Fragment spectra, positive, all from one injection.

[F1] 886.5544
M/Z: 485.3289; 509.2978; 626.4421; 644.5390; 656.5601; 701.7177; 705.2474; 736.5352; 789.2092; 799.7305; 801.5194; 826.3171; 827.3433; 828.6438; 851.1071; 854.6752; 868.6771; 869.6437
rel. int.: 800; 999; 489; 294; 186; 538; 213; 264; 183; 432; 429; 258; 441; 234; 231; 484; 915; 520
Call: Ion formula probably C50H81NO10P+. This ion alone may not settle the call. Some main peaks are unassigned, so the spectrum may be mixed. tR 38.6 min.

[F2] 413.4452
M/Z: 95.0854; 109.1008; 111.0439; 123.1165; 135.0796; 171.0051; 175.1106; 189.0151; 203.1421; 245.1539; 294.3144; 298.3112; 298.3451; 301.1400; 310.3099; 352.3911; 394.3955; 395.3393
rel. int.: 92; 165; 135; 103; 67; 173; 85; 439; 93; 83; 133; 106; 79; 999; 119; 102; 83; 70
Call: Fragments with one fitting formula: 123.1165 C9H15+, 111.0439 C6H7O2+, 109.1008 C8H13+. No formula scored well. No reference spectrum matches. tR 40.1 min.

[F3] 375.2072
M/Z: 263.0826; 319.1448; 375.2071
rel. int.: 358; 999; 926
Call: Mass differences fit C4H8 to 319.1448. Tentative formulas, best first: C23H32ClO2+, score 0.28. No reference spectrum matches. tR 40.1 min.

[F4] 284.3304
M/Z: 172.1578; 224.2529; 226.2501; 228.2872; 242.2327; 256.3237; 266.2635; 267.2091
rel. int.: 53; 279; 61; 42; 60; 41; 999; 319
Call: Ion formula probably C19H42N+. Some main peaks are unassigned, so the spectrum may be mixed. tR 38.6 min.

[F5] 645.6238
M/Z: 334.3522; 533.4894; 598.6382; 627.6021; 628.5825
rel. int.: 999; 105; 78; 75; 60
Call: Composition C40H82N2NaO2+; not identified further. This ion alone may not settle the call. Some main peaks are unassigned, so the spectrum may be mixed. tR 38.7 min.

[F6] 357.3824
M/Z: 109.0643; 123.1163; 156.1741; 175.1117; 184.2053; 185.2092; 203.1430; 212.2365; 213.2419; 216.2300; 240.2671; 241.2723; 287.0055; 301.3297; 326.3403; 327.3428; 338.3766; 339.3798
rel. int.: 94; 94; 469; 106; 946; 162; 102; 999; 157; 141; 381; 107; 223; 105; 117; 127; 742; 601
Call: Mass differences fit CH5N to 326.3403. Fragments with one fitting formula: 156.1741 C10H22N+, 123.1163 C9H15+. No formula scored well. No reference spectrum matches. tR 38.7 min.

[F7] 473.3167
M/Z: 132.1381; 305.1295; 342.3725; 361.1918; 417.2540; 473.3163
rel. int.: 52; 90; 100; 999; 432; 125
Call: Mass differences fit C4H8 to 417.2540. Main product ions: 417.2540 C25H38O3P+, 361.1918 C21H30O3P+, 305.1295 C17H22O3P+. Ion formula probably C29H46O3P+. Class: Benzene and substituted derivatives. tR 39.7 min.
Structure candidates for C29H45O3P [M+H]+, most likely first: 30% CC(C)(C)c1ccc(OP(C)(=O)Oc2ccc(C(C)(C)C)cc2C(C)(C)C)c(C(C)(C)C)c1; 11% bis(2,4-ditert-butylphenyl) methyl phosphite, COP(Oc1ccc(C(C)(C)C)cc1C(C)(C)C)Oc1ccc(C(C)(C)C)cc1C(C)(C)C; 4% Cc1cc(C(C)(C)C)c(OP(O)Oc2ccc(C(C)(C)C)cc2C(C)(C)C)c(C(C)(C)C)c1; 3% Cc1cc(C(C)(C)C)cc(C(C)(C)C)c1OP(O)Oc1ccc(C(C)(C)C)cc1C(C)(C)C; 52% none of these

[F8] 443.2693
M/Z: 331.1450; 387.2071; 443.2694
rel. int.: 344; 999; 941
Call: Mass differences fit C4H8 to 387.2071. Tentative formulas, best first: C28H40ClO2+, score 0.18. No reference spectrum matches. tR 39.2 min.

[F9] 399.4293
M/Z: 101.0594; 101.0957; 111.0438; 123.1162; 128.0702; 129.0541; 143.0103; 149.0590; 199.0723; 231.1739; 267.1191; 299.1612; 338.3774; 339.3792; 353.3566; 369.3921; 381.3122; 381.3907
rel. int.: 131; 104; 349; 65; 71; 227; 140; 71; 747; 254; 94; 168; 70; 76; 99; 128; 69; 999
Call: Fragments with one fitting formula: 123.1162 C9H15+, 111.0438 C6H7O2+. No formula scored well. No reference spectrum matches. tR 38.5 min.

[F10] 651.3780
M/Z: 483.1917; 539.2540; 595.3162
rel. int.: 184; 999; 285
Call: Mass differences fit C4H8 to 595.3162. Tentative formulas, best first: C39H56O6P+, score 0.47; C28H59O16+, score 0.46. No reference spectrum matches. tR 38.9 min.

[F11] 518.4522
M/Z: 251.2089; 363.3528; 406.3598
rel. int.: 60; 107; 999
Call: Tentative formulas, best first: C33H60NO3+, score 0.11. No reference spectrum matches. tR 37.8 min.

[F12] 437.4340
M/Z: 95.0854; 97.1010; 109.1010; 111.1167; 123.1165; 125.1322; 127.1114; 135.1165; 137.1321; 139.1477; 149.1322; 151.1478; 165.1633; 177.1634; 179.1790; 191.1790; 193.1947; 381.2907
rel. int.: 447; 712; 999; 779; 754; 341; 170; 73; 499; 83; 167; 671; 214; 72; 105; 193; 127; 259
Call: C29H57O2+; most likely C29H56O2 as [M+H]+. No structure assigned. tR 39.6 min.

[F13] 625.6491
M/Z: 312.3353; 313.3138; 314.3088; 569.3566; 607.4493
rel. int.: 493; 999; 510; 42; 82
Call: Ion formula probably C40H83N2O2+. The selected precursor is its M+2 isotope peak. tR 38.5 min.

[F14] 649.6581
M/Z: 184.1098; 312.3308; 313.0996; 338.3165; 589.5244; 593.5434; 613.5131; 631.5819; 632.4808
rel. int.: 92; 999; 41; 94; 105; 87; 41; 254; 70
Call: Ion formula probably C42H85N2O2+. Some main peaks are unassigned, so the spectrum may be mixed. tR 38.8 min.

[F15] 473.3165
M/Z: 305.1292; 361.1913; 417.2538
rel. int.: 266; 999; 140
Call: Mass differences fit C4H8 to 417.2538. Fragments: 417.2538 C25H38O3P+, 361.1913 C21H30O3P+, 305.1292 C17H22O3P+. C29H46O3P+; most likely C29H45O3P as [M+H]+. No structure assigned. Class: Benzene and substituted derivatives. tR 38.4 min.
Structure candidates for C29H45O3P [M+H]+, most likely first: 30% bis(2,4-ditert-butylphenyl) methyl phosphite, COP(Oc1ccc(C(C)(C)C)cc1C(C)(C)C)Oc1ccc(C(C)(C)C)cc1C(C)(C)C; 16% CC(C)(C)c1ccc(OP(C)(=O)Oc2ccc(C(C)(C)C)cc2C(C)(C)C)c(C(C)(C)C)c1; 54% none of these

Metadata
Sample origin: Homo sapiens
MS platform: LTQ Orbitrap Velos
This injection: material: primary lung fibroblasts; treatment: mock infection (control); time: 24 h; method: lipidomics LC-MS/MS, HSST3 column, positive mode
Project: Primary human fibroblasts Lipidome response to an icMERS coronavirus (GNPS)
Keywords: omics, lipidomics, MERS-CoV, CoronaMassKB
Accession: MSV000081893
